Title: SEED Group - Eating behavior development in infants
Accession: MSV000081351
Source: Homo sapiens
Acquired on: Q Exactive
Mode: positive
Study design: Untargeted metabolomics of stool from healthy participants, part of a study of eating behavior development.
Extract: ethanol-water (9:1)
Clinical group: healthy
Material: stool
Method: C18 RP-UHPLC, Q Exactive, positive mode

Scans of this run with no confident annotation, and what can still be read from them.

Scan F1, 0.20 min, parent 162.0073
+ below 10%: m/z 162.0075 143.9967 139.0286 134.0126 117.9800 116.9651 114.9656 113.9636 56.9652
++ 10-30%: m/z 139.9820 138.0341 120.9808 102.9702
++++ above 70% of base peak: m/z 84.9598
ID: Likely metal adduct ion. (p = 0.64)

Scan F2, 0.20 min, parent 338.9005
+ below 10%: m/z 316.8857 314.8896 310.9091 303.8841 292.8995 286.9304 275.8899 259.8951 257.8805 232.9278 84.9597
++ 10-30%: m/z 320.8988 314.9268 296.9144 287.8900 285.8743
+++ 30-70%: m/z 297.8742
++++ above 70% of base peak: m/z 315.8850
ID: Likely inorganic or metal-containing ion. (p = 0.80)

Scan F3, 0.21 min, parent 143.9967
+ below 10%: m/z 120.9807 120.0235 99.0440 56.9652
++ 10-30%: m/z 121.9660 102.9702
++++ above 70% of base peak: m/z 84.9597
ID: Likely inorganic or metal-containing ion. (p = 0.80)

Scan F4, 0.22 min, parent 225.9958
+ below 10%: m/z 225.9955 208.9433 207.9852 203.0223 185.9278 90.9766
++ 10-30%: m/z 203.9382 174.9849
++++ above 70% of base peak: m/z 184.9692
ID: Likely inorganic or metal-containing ion. (p = 0.80)

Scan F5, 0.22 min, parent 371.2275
+ below 10%: m/z 352.8704 348.9308 330.9209 327.2014 [C14H31O8+] 147.0650 [C6H11O4+] 129.0540 [C6H9O3+] 95.0854 87.0439 [C4H7O2+] 73.0287 [C3H5O2+]
++ 10-30%: m/z 177.1118 [C8H17O4+ (*CCOCCOCCOCCO)]
+++ 30-70%: m/z 133.0858
++++ above 70% of base peak: m/z 89.0597 [C4H9O2+ (*CCOCCO)]
ID: Likely Octaethylene glycol, OCCOCCOCCOCCOCCOCCOCCOCCO (C16H34O9, [M+H]+). (p = 0.89).
Chance of each structure for C16H34O9 [M+H]+: Octaethylene glycol, OCCOCCOCCOCCOCCOCCOCCOCCO (89%); not listed (11%)

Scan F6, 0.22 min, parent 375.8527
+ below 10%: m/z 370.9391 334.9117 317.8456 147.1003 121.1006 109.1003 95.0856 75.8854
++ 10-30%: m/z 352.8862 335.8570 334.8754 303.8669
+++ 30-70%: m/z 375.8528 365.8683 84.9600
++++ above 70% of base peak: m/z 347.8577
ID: Likely inorganic or metal-containing ion. (p = 0.80)

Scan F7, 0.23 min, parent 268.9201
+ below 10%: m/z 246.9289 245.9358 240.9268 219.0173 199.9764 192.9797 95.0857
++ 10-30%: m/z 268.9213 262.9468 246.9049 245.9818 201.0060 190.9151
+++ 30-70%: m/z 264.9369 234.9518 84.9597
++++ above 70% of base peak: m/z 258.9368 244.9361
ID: Likely inorganic or metal-containing ion. (p = 0.80)

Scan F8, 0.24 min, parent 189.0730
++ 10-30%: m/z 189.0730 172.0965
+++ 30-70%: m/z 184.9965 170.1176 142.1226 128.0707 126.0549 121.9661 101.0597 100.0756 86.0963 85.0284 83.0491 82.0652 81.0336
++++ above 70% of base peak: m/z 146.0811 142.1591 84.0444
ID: Low-mass fragments fit 84.0444 C4H6NO+, 82.0652 C5H8N+.

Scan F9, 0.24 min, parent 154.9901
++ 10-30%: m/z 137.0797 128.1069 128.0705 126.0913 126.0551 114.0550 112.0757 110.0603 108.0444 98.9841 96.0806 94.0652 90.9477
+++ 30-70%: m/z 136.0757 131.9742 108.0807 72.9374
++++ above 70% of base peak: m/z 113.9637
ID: Probably not a sample metabolite as such: iron adduct ion, FeC4H7N2O+. (p = 0.95)

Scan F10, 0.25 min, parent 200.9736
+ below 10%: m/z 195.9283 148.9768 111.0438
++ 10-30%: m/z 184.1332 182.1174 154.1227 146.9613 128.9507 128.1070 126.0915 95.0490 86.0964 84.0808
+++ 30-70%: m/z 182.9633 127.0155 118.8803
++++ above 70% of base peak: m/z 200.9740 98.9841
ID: Losses from the precursor: H2O to 182.9633.

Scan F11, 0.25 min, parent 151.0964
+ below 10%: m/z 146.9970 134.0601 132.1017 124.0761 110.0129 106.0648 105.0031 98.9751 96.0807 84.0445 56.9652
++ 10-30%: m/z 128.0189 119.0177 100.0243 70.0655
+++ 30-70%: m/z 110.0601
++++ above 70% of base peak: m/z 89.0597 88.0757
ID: Low-mass fragments fit 106.0648 C7H8N+, 89.0597 C4H9O2+, 88.0757 C4H10NO+, 70.0655 C4H8N+.

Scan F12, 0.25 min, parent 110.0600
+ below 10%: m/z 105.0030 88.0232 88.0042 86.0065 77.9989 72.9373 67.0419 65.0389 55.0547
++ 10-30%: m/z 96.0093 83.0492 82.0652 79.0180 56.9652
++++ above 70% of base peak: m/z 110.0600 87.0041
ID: Ion formula probably C6H8NO+. This scan alone may not settle the call.

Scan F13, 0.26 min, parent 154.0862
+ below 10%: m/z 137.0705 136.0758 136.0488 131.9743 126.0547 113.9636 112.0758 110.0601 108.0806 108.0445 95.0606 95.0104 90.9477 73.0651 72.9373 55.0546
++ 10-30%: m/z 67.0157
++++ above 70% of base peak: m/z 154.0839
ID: Losses from the precursor: H2O to 136.0758, CH2O2 to 108.0806. Low-mass fragments fit 136.0758 C8H10NO+, 108.0806 C7H10N+, 95.0606 C5H7N2+, 73.0651 C4H9O+, 55.0546 C4H7+.

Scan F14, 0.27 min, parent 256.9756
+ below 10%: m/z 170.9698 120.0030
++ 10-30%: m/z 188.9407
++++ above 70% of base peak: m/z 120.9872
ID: Likely inorganic or metal-containing ion. (p = 0.65)

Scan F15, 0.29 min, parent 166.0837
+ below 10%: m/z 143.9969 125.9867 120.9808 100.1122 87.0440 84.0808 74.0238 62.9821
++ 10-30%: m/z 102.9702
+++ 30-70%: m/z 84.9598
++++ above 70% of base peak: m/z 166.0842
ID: Ion formula probably C7H13NNaO2+. Another ion of the same compound would help confirm this.

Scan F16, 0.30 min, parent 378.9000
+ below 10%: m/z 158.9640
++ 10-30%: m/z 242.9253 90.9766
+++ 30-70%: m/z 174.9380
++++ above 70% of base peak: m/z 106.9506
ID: Likely inorganic or metal-containing ion. (p = 0.80)

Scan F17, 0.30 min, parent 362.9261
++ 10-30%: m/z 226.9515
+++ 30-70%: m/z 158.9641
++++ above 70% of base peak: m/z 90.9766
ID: Probably not a sample metabolite as such: salt cluster ion, C5H5O10Na6+. (p = 0.94)

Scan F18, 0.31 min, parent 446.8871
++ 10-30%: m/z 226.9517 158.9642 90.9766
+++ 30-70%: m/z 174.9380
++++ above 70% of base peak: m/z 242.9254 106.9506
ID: Likely inorganic or metal-containing ion. (p = 0.80)

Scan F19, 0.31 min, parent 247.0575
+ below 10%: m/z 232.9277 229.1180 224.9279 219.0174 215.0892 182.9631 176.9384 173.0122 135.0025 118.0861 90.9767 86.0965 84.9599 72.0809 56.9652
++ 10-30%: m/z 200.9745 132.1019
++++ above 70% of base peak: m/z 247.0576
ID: Low-mass fragments fit 118.0861 C5H12NO2+, 86.0965 C5H12N+, 72.0809 C4H10N+.

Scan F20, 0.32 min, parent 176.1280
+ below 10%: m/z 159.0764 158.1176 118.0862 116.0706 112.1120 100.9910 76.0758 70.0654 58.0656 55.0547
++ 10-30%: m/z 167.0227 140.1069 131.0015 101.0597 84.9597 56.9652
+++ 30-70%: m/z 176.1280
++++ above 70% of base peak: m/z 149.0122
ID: C8H18NO3+; most likely C8H17NO3 as [M+H]+. No structure assigned. Much of the strong signal is not assigned to this ion.

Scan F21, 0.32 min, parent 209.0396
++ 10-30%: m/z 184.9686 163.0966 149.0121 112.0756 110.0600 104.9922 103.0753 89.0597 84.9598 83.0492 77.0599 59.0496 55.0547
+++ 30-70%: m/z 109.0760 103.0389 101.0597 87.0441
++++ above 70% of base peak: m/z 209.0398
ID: Low-mass fragments fit 110.0600 C6H8NO+, 83.0492 C5H7O+, 55.0547 C4H7+.

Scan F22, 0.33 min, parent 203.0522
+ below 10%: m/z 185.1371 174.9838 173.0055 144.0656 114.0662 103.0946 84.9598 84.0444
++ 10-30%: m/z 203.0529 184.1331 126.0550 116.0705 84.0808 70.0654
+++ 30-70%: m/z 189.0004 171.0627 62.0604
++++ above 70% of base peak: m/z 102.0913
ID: Low-mass fragments fit 126.0550 C6H8NO2+, 84.0444 C4H6NO+.

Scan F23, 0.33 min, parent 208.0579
+ below 10%: m/z 190.0859 185.0288 163.0965 162.0911 149.0122 101.0596 [C5H9O2+] 59.0496 [C3H7O+]
++ 10-30%: m/z 208.0583 [C8H11NNaO4+ precursor] 174.9848 140.0704 [C7H10NO2+] 116.0705 [C5H10NO2+] 103.0389 [C4H7O3+] 89.0597 [C4H9O2+] 87.0441 [C4H7O2+] 84.9597 84.0808 [C5H10N+]
+++ 30-70%: m/z 112.0756 [C6H10NO+]
++++ above 70% of base peak: m/z 184.9689
ID: Composition C8H11NNaO4+; not identified further. Another ion of the same compound would help confirm this. (p = 0.98)

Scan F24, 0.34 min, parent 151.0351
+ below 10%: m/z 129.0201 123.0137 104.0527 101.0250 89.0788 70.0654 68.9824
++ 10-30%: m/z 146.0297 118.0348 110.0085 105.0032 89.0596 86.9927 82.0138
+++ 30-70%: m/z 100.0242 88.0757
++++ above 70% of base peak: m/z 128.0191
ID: Probably not a sample metabolite as such: magnesium adduct ion, MgC5H7N2O2+. (p = 0.79)

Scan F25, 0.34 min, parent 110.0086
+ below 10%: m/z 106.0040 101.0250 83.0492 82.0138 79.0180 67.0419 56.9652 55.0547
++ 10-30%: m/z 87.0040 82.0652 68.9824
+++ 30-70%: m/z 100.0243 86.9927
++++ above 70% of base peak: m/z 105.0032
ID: Probably not a sample metabolite as such: magnesium adduct ion, MgC3H4NO2+. (p = 0.96)
